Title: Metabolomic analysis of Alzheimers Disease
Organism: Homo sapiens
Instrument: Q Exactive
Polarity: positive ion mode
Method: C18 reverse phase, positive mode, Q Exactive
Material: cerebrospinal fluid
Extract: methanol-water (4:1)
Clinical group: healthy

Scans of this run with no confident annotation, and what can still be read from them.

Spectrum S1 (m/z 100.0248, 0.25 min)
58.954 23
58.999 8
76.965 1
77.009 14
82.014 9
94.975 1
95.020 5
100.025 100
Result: Likely magnesium adduct ion: MgC2H6NO2+. Confidence 0.74.

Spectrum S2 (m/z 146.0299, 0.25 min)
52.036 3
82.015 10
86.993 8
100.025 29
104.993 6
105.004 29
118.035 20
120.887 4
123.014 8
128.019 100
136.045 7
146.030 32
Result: Likely magnesium adduct ion: MgC3H8NO4+. Confidence 0.95.

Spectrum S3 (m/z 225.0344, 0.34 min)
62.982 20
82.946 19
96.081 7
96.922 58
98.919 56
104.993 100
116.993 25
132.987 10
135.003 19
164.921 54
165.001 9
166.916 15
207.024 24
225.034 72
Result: Precursor loses H2O to 207.024, C6H10O5 to 62.982.
